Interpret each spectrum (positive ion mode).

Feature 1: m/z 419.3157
strong (>30%): 71.086 [C5H11+] 149.023 [C8H5O3+] 57.071 [C4H9+] 85.102 [C6H13+]
medium (5-30%): 144.998 387.237 86.097 83.086 [C6H11+] 95.086 [C7H11+] 184.073 69.071 [C5H9+] 371.192 81.071 [C6H9+] 97.102 [C7H13+] 225.061
weak (<5%): 345.178 107.050 [C7H7O+] 150.027 373.209 239.076 109.102 72.090 211.044 271.103 121.102 253.093
ID: Tentatively Diisononyl phthalate, CC(C)CCCCCCOC(=O)c1ccccc1C(=O)OCCCCCCC(C)C or a related isomer (C26H42O4, [M+H]+). Estimated probability 0.70. RT = 41.4 min.
Possible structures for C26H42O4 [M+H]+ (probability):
- 0.29 Diisononyl phthalate, CC(C)CCCCCCOC(=O)c1ccccc1C(=O)OCCCCCCC(C)C
- 0.05 Dinonyl phthalate, CCCCCCCCCOC(=O)c1ccccc1C(=O)OCCCCCCCCC
- 0.05 Bis(3,5,5-trimethylhexyl) phthalate, CC(CCOC(=O)c1ccccc1C(=O)OCCC(C)CC(C)(C)C)CC(C)(C)C
- 0.04 Maxacalcitol, C=C1C(=CC=C2CCCC3(C)C2CCC3C(C)OCCC(C)(C)O)CC(O)CC1O
- 0.57 not listed

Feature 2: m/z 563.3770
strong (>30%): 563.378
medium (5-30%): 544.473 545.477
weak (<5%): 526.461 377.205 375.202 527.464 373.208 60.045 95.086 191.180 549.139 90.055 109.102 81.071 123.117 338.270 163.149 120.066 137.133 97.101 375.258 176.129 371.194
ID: Ion formula C27H56NaO10+; adduct and structure open. This ion alone may not settle the call. RT = 41.4 min

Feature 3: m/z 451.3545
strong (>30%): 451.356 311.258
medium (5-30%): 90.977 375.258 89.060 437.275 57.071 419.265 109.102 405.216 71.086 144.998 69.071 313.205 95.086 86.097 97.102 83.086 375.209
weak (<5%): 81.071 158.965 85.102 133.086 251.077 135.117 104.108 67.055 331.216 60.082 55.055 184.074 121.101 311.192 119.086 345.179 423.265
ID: Small ions: 135.117 C10H15+, 133.086 C6H13O3+, 121.101 C9H13+, 119.086 C9H11+, 109.102 C8H13+, 104.108 C5H14NO+, 97.102 C7H13+, 95.086 C7H11+, 89.060 C4H9O2+, 86.097 C5H12N+, 85.102 C6H13+, 83.086 C6H11+, 81.071 C6H9+, 55.055 C4H7+. Commonly read as 89.060 (polyethylene glycol unit), though other structures fit. RT = 41.4 min

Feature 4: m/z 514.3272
strong (>30%): 471.285 [C23H45NaO6P+ (C2H5N lost)] 176.992 [C3H7NaO5P+]
medium (5-30%): 59.050 [C3H7O+] 472.289 453.275 [C23H43NaO5P+ (C2H7NO lost)] 195.003 [C3H9NaO6P+] 145.998 [C2H6NNaO3P+] 120.967 391.319 [C23H44NaO3+ (C2H6NO3P lost)] 221.951
weak (<5%): 117.092 [C6H13O2+] 90.977 360.785 95.086 89.060
ID: Probably LPE O-20:2, C25H50NO6P, as [M+Na]+. Estimated probability 0.70. RT = 41.4 min

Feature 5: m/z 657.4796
strong (>30%): 59.050 [C3H7O+] 373.209 [C15H33O10+] 371.193 [C15H31O10+]
medium (5-30%): 117.091 [C6H13O2+] 517.054 364.860 262.253 391.220 90.977 101.060 [C5H9O2+] 89.061 [C4H9O2+ (piece *COC(C)CO)] 97.102 [C7H13+] 95.086 [C7H11+] 514.496 268.263 111.117 [C8H15+] 81.071 [C6H9+] 69.071 [C5H9+] 83.086 [C6H11+] 389.201 57.034 [C3H5O+] 515.033 375.257 57.071 [C4H9+] 237.046 597.087 401.226
weak (<5%): 537.055 583.054 579.069 503.173 136.143 71.086 291.269 115.076 236.912
ID: [M+H]+ of C33H68O12, probably PPG (11), CC(O)COC(C)COC(C)COC(C)COC(C)COC(C)COC(C)COC(C)COC(C)COC(C)COC(C)CO. This scan alone may not settle the call. Estimated probability 0.76. RT = 41.4 min.
Possible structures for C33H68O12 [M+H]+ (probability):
- 0.76 PPG (11), CC(O)COC(C)COC(C)COC(C)COC(C)COC(C)COC(C)COC(C)COC(C)COC(C)COC(C)CO
- 0.24 not listed

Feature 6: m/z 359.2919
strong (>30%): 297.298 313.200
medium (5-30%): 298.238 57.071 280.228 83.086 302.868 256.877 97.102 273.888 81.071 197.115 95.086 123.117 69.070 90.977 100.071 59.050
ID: Ion formula C22H40NaO2+; adduct and structure open. This ion alone may not settle the call. RT = 41.5 min

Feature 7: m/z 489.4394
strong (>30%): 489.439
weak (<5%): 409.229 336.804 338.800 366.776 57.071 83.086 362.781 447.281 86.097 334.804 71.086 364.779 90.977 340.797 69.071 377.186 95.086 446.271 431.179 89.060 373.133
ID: Ion formula C29H58N2NaO2+; adduct and structure open. This ion alone may not settle the call. RT = 41.4 min

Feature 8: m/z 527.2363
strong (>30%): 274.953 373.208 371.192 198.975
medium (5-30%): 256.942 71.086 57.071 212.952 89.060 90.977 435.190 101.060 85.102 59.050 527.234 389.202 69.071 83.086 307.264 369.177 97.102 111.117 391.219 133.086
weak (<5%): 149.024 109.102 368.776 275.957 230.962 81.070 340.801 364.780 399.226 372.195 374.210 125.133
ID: Small ions: 133.086 C6H13O3+, 111.117 C8H15+, 101.060 C5H9O2+, 97.102 C7H13+, 89.060 C4H9O2+, 85.102 C6H13+, 83.086 C6H11+, 71.086 C5H11+, 69.071 C5H9+. RT = 41.4 min

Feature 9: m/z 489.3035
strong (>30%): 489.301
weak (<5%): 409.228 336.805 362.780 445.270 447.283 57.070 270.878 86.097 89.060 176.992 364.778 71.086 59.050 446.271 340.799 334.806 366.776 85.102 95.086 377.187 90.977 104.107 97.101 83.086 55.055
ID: Small ions: 104.107 C5H14NO+, 97.101 C7H13+, 95.086 C7H11+, 89.060 C4H9O2+, 86.097 C5H12N+, 85.102 C6H13+, 83.086 C6H11+, 71.086 C5H11+, 59.050 C3H7O+, 57.070 C4H9+, 55.055 C4H7+. Commonly read as 89.060 (polyethylene glycol unit), 86.097 (leucine or isoleucine immonium), though other structures fit. RT = 41.5 min

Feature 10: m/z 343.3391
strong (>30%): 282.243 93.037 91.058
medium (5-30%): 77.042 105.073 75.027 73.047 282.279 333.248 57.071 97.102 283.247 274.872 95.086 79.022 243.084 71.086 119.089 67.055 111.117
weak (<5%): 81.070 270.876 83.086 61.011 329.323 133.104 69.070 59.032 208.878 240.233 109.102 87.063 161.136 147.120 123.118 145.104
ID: Small ions: 111.117 C8H15+, 97.102 C7H13+, 95.086 C7H11+, 71.086 C5H11+. RT = 41.4 min

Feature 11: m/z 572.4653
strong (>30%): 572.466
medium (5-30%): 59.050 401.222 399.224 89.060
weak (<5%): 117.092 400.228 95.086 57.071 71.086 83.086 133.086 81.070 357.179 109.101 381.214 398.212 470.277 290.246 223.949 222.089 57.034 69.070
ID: Small ions: 117.092 C6H13O2+, 109.101 C8H13+, 95.086 C7H11+, 89.060 C4H9O2+, 83.086 C6H11+, 81.070 C6H9+, 71.086 C5H11+, 69.070 C5H9+, 59.050 C3H7O+. Commonly read as 89.060 (polyethylene glycol unit), though other structures fit. RT = 41.4 min

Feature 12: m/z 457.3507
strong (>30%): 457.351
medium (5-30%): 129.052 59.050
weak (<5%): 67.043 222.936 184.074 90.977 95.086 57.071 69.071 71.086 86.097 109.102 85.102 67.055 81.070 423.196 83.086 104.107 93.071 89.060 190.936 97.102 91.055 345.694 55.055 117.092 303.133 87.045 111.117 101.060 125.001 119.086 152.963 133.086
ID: Small ions: 133.086 C6H13O3+, 119.086 C9H11+, 117.092 C6H13O2+, 111.117 C8H15+, 109.102 C8H13+, 104.107 C5H14NO+, 101.060 C5H9O2+, 97.102 C7H13+, 95.086 C7H11+, 93.071 C7H9+, 91.055 C7H7+, 89.060 C4H9O2+, 87.045 C4H7O2+, 86.097 C5H12N+, 85.102 C6H13+, 81.070 C6H9+, 71.086 C5H11+, 69.071 C5H9+, 67.055 C5H7+. RT = 41.4 min

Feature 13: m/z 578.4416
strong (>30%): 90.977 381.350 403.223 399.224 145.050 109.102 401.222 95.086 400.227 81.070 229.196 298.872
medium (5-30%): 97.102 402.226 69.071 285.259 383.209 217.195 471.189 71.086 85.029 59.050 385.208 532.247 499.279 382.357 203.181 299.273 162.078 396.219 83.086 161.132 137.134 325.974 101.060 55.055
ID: Likely formula C34H56O6 ([M+NH4]+, ion C34H60NO6+). RT = 41.4 min

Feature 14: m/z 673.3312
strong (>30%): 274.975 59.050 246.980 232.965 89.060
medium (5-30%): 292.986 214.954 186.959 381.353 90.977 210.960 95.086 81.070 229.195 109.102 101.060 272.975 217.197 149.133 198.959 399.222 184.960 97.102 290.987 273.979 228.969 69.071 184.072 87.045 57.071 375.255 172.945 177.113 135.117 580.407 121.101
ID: Small ions: 149.133 C11H17+, 135.117 C10H15+, 121.101 C9H13+, 109.102 C8H13+, 101.060 C5H9O2+, 97.102 C7H13+, 95.086 C7H11+, 89.060 C4H9O2+, 87.045 C4H7O2+, 81.070 C6H9+, 69.071 C5H9+. Commonly read as 89.060 (polyethylene glycol unit), though other structures fit. RT = 41.5 min

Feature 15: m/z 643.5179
strong (>30%): 500.483 [C34H62NO+ (C2H10NO4P lost)] 262.253 [C18H32N+]
medium (5-30%): 518.494 [C34H64NO2+ (C2H8NO3P lost)] 280.264 [C18H34NO+] 501.486 333.203 95.086 [C7H11+] 81.071 [C6H9+] 59.050 [C3H7O+] 67.002 109.102 [C8H13+]
weak (<5%): 83.086 [C6H11+] 69.071 [C5H9+] 263.257 67.055 [C5H7+] 89.060 519.497 57.071 256.264 133.101 121.101 90.977
ID: Tentatively CCCCCCCCCC=CCCC=CC(O)C(COP(=O)(O)CCN)NC(=O)CCCCCCCCCCCCCCC or a related isomer (C36H71N2O5P, [M+H]+). Estimated probability 0.52. RT = 41.4 min.
Possible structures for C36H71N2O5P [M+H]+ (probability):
- 0.38 CCCCCCCCCC=CCCC=CC(O)C(COP(=O)(O)CCN)NC(=O)CCCCCCCCCCCCCCC
- 0.62 not listed

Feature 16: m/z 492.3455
strong (>30%): 320.331 [C22H42N+ (C3H9O6P lost)] 338.342 [C22H44NO+ (C3H7O5P lost)]
medium (5-30%): 474.334 [C25H49NO5P+ (H2O lost)] 321.334 418.309 [C22H45NO4P+ (C3H6O2 lost)] 492.347 [C25H51NO6P+ precursor] 155.010 [C3H8O5P+] 339.345
weak (<5%): 95.086 [C7H11+] 81.071 413.325 83.086 69.071 57.071 109.101 97.102 98.985
ID: Probably LPE O-20:2, C25H50NO6P, as [M+H]+. Estimated probability 0.87. RT = 41.4 min

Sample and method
Organism: Bathymodiolus azoricus
Acquired on: Q Exactive
Preparation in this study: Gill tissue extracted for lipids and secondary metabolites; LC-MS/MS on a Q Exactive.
Sample: material: gill tissue
Project: Bathymodiolus comp
Tags: metabolomics
